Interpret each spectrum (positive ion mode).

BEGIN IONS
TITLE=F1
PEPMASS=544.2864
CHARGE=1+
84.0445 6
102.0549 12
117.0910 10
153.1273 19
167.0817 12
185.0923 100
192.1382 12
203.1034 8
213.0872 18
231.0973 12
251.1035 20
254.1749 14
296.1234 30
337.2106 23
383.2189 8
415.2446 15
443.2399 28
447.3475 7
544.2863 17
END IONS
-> By mass alone: 167.0817 C8H11N2O2+, 117.0910 C6H13O2+, 102.0549 C4H8NO2+, 84.0445 C4H6NO+. No formula scored well. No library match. Observed at 469 s.

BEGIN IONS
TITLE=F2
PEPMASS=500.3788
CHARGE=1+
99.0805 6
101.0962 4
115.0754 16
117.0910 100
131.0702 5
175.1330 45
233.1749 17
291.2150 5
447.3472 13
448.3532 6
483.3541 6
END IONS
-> By mass alone: 117.0910 C6H13O2+, 115.0754 C6H11O2+, 99.0805 C6H11O+. No formula scored well. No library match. Observed at 471 s.

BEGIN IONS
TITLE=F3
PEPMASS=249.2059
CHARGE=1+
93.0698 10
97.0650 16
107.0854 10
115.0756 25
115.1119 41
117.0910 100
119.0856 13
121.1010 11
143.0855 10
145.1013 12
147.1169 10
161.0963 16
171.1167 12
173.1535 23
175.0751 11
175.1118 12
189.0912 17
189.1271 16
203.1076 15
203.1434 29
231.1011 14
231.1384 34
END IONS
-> By mass alone: 117.0910 C6H13O2+, 115.1119 C7H15O+. No formula scored well. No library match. Observed at 473 s.

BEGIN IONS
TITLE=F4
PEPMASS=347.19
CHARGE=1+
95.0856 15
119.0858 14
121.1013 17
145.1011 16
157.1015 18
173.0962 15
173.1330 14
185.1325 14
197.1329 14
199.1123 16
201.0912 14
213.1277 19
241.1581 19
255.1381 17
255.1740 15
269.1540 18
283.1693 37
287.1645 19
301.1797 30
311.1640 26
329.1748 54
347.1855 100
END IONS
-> Probably not a sample metabolite as such: calcium adduct ion, CaC16H34NO2Cl+. Estimated probability 0.62. Observed at 475 s.

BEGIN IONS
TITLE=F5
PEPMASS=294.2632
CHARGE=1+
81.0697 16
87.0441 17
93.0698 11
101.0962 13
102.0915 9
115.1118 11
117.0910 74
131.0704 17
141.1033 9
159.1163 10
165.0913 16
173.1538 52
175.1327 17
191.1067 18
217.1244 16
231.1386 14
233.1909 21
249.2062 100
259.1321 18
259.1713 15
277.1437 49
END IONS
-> By mass alone: 93.0698 C7H9+, 87.0441 C4H7O2+, 81.0697 C6H9+. No formula scored well. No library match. Observed at 476 s.

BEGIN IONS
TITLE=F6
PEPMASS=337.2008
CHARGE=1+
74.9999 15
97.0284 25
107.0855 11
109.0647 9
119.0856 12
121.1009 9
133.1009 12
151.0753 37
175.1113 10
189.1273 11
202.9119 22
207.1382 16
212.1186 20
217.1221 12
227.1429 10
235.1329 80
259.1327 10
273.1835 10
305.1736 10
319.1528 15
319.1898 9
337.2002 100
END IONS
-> By mass alone: 133.1009 C10H13+, 121.1009 C9H13+, 119.0856 C9H11+, 107.0855 C8H11+, 97.0284 C5H5O2+. No formula scored well. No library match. Observed at 480 s.

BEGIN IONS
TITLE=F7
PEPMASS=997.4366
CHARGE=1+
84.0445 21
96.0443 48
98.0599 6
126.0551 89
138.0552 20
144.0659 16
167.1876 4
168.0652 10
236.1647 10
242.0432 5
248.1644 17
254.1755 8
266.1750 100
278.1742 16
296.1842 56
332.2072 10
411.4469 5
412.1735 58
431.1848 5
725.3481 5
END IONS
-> By mass alone: 144.0659 C6H10NO3+, 138.0552 C7H8NO2+, 126.0551 C6H8NO2+, 96.0443 C5H6NO+, 84.0445 C4H6NO+. Possible markers: 84.0445 (glutamate or glutamine fragment). No formula scored well. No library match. Observed at 480 s.

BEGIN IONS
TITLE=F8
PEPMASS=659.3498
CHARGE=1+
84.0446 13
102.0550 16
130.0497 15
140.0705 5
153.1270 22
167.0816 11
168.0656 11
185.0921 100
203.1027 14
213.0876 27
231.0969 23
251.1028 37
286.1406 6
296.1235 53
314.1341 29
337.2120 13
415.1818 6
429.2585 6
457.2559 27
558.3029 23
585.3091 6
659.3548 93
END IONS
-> By mass alone: 168.0656 C8H10NO3+, 167.0816 C8H11N2O2+, 130.0497 C5H8NO3+, 102.0550 C4H8NO2+, 84.0446 C4H6NO+. No formula scored well. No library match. Observed at 481 s.

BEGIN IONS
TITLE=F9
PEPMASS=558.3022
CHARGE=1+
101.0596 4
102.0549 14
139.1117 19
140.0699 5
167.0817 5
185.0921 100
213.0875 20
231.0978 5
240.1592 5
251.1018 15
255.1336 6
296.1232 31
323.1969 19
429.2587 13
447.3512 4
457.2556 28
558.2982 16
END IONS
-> By mass alone: 102.0549 C4H8NO2+. No formula scored well. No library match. Observed at 492 s.

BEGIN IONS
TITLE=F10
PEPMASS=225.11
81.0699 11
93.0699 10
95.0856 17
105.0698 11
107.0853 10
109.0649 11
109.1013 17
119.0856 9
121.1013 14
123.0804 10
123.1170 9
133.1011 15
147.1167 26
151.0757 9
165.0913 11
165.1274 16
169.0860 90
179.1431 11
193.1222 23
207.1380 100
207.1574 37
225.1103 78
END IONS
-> By mass alone: 123.1170 C9H15+, 109.1013 C8H13+, 107.0853 C8H11+, 95.0856 C7H11+, 81.0699 C6H9+. No formula scored well. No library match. Observed at 493 s.

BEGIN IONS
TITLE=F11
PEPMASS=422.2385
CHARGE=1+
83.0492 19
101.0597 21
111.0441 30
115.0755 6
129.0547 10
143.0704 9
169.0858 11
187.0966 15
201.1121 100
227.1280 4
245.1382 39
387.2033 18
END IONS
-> By mass alone: 143.0704 C7H11O3+, 129.0547 C6H9O3+, 115.0755 C6H11O2+, 111.0441 C6H7O2+, 101.0597 C5H9O2+, 83.0492 C5H7O+. No formula scored well. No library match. Observed at 494 s.

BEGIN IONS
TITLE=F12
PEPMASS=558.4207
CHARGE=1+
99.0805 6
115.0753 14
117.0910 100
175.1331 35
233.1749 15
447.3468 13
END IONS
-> By mass alone: 117.0910 C6H13O2+, 115.0753 C6H11O2+, 99.0805 C6H11O+. No formula scored well. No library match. Observed at 512 s.

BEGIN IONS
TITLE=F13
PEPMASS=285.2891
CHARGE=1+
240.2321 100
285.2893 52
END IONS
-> No formula scored well. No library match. Observed at 516 s.

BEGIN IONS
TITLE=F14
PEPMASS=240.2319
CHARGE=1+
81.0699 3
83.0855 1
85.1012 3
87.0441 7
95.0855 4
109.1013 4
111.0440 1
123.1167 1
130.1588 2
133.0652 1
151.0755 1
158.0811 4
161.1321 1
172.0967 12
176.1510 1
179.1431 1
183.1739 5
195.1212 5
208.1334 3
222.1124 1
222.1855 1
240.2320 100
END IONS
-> By mass alone: 130.1588 C8H20N+, 123.1167 C9H15+, 109.1013 C8H13+, 95.0855 C7H11+, 85.1012 C6H13+, 83.0855 C6H11+, 81.0699 C6H9+. No formula scored well. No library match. Observed at 526 s.

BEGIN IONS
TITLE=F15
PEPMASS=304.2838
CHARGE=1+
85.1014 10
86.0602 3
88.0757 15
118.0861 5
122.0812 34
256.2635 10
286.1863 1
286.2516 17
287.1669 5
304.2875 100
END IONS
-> By mass alone: 122.0812 C4H12NO3+, 118.0861 C5H12NO2+, 88.0757 C4H10NO+, 86.0602 C4H8NO+, 85.1014 C6H13+. No formula scored well. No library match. Observed at 534 s.

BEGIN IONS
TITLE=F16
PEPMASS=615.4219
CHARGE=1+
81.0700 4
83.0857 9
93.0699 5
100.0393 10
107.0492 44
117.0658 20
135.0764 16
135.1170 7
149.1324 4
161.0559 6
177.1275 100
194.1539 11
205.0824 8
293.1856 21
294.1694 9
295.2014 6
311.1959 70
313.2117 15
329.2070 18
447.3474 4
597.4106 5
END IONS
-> By mass alone: 135.1170 C10H15+, 117.0658 C4H9N2O2+, 107.0492 C7H7O+, 100.0393 C4H6NO2+, 93.0699 C7H9+, 83.0857 C6H11+. No formula scored well. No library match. Observed at 578 s.

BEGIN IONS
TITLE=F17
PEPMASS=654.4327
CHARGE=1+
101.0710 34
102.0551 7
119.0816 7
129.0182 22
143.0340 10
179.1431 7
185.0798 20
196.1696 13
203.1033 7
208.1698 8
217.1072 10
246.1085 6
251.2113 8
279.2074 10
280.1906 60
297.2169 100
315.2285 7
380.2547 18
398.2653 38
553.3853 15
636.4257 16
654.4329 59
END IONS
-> By mass alone: 119.0816 C4H11N2O2+, 102.0551 C4H8NO2+, 101.0710 C4H9N2O+. No formula scored well. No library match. Observed at 583 s.

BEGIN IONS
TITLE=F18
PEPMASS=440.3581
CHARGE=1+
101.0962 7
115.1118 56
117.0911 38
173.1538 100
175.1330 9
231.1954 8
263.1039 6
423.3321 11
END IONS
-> By mass alone: 173.1538 C10H21O2+, 117.0911 C6H13O2+, 115.1118 C7H15O+, 101.0962 C6H13O+. No formula scored well. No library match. Observed at 602 s.

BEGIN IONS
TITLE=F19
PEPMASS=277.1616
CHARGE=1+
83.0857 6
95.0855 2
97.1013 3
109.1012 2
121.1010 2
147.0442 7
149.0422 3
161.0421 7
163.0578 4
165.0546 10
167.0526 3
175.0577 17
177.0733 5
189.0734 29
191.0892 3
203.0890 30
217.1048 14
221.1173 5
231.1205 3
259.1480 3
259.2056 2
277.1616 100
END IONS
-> By mass alone: 121.1010 C9H13+, 109.1012 C8H13+, 97.1013 C7H13+, 95.0855 C7H11+, 83.0857 C6H11+. No formula scored well. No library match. Observed at 603 s.

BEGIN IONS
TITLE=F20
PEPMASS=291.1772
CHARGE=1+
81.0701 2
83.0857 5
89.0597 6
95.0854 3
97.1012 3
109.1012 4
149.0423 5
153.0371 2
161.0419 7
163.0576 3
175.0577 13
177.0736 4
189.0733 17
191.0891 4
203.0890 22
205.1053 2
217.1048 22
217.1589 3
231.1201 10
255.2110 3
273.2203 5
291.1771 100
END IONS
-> By mass alone: 109.1012 C8H13+, 97.1012 C7H13+, 95.0854 C7H11+, 89.0597 C4H9O2+, 83.0857 C6H11+, 81.0701 C6H9+. Possible markers: 89.0597 (polyethylene glycol unit). No formula scored well. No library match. Observed at 622 s.

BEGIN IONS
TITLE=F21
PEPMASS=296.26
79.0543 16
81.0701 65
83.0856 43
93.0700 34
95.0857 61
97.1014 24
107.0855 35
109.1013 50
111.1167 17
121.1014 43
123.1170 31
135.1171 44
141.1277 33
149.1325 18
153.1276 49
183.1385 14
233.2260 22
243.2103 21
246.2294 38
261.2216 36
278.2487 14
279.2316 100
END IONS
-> By mass alone: 153.1276 C10H17O+, 135.1171 C10H15+, 121.1014 C9H13+, 109.1013 C8H13+, 107.0855 C8H11+, 95.0857 C7H11+, 83.0856 C6H11+, 81.0701 C6H9+. No formula scored well. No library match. Observed at 629 s.

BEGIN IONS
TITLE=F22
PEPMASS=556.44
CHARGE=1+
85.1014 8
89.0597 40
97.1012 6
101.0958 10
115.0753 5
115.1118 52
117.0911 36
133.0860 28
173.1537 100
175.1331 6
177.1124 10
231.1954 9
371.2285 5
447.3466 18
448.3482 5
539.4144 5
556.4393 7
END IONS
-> By mass alone: 173.1537 C10H21O2+, 133.0860 C6H13O3+, 117.0911 C6H13O2+, 115.1118 C7H15O+, 97.1012 C7H13+, 89.0597 C4H9O2+, 85.1014 C6H13+. Possible markers: 133.0860 (polyethylene glycol unit), 89.0597 (polyethylene glycol unit). No formula scored well. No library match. Observed at 633 s.

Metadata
Source given for the study: environmental samples
Instrument: Q Exactive
Preparation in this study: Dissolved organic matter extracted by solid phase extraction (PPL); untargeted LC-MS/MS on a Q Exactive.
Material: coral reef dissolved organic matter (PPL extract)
Extract: solid phase extraction PPL
Setting: coral reef incubation experiment
Dataset: Coral reef DOM - REACTOME Hawaii 2017
Tags: Coral, Incubation, Marine DOM
Repository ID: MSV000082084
